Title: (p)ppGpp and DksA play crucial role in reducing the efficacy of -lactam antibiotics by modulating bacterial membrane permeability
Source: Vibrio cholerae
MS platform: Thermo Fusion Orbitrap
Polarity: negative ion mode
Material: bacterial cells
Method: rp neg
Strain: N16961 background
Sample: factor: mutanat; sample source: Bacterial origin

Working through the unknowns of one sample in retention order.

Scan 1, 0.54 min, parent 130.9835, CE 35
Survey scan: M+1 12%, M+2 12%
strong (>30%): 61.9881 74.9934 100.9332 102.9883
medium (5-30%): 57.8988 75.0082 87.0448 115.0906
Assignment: Losses from the precursor: CO to 102.9883.

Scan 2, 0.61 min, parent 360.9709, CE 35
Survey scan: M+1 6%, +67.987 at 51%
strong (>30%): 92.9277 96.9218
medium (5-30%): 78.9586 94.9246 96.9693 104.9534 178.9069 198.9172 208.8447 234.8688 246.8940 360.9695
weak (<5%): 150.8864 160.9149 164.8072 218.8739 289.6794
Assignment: Ion formula C6H12NaO12P2-; adduct and structure open. This ion alone may not settle the call. Some main peaks are unassigned, so the spectrum may be mixed.

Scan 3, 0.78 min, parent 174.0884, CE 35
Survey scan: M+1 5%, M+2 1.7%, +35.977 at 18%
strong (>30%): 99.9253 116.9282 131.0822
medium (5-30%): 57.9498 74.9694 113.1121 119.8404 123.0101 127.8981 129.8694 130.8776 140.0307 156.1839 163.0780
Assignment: Ion formula C6H12N3O3-; adduct and structure open. A better scan would help confirm this. Some main peaks are unassigned, so the spectrum may be mixed.

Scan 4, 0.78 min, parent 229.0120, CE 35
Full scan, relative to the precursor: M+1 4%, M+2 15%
strong (>30%): 78.9587 [O3P-] 96.9693 [H2O4P-]
medium (5-30%): 138.9796 [C2H4O5P- (loss of C3H6O3)] 171.0059 [C3H8O6P- (loss of C2H2O2)]
weak (<5%): 80.0033 144.0476 169.9395
Assignment: Tentatively Ribose-5-phosphate, O=CC(O)C(O)C(O)COP(=O)(O)O (C5H11O8P, [M-H]-). Estimated probability 0.58.
Structure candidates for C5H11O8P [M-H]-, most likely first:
Ribose-5-phosphate, O=CC(O)C(O)C(O)COP(=O)(O)O 0.58
Ribose 5-phosphate, O=P(O)(O)OCC1OC(O)C(O)C1O 0.08
other 0.34

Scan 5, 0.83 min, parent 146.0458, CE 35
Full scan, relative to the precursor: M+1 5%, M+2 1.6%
strong (>30%): 102.0558 [C4H8NO2- (loss of CO2)] 128.0351 [C5H6NO3- (loss of H2O)]
medium (5-30%): 56.1754 57.5221 59.5768 86.5555 101.3220 101.9333 111.6224 139.4775
Assignment: Best structure, with high confidence: glutamic acid, NC(CCC(=O)O)C(=O)O (C5H9NO4, [M-H]-). Class: Carboxylic acids and derivatives. Estimated probability 0.93.
Structure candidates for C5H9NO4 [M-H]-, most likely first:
glutamic acid, NC(CCC(=O)O)C(=O)O 0.93
other 0.07

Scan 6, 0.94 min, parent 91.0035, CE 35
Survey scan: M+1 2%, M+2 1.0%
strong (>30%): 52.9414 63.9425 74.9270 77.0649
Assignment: Reads as inorganic or metal-containing ion. Estimated probability 0.65.

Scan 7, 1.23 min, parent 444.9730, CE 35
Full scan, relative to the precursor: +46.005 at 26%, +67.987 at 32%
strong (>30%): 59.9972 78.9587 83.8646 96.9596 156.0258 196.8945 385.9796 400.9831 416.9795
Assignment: Reads as inorganic or metal-containing ion. Estimated probability 0.65.

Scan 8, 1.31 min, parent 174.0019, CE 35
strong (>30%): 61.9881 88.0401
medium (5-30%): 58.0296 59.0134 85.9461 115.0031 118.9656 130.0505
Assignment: Unassigned. The spectrum may be mixed.

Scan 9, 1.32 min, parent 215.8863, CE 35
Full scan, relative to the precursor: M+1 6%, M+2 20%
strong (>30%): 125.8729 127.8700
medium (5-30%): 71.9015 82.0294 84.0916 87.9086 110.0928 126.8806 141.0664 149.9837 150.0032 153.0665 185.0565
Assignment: Reads as inorganic or metal-containing ion. Estimated probability 0.80.

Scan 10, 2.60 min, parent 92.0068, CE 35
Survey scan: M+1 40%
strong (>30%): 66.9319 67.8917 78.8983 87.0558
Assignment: Reads as inorganic or metal-containing ion. Estimated probability 0.65.

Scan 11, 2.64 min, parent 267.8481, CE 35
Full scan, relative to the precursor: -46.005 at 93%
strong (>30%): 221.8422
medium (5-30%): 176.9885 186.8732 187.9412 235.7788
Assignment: Reads as inorganic or metal-containing ion. Estimated probability 0.65.

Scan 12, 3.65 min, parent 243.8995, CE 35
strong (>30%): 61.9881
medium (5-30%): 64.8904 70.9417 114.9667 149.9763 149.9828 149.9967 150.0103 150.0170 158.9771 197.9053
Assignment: Reads as inorganic or metal-containing ion. A better scan would help confirm this. Estimated probability 0.78.

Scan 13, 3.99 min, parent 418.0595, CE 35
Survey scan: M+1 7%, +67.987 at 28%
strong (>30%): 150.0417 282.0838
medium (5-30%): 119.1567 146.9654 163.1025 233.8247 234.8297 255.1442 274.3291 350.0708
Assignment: Unassigned.

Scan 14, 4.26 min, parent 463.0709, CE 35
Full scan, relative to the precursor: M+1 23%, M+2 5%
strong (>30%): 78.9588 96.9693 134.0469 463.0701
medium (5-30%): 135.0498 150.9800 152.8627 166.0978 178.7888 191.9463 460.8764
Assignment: Likely N(6)-(1,2-dicarboxyethyl)-AMP, O=C(O)CC(Nc1ncnc2c1ncn2C1OC(COP(=O)(O)O)C(O)C1O)C(=O)O (C14H18N5O11P, [M-H]-). Class: Purine nucleotides. The selected precursor is its M+1 isotope peak. Estimated probability 0.85.

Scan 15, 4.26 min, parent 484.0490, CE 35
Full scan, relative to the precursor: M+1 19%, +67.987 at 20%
strong (>30%): 78.9587 [O3P-] 134.0469 368.0382 484.0483 [precursor]
medium (5-30%): 117.8346 156.9068 186.8609 201.0427 206.0673 242.0205 422.0456
Assignment: Best ion formula, uncertain: C14H16N5NaO11P-. Class: Purine nucleotides. This ion alone may not settle the call. Estimated probability 0.73.
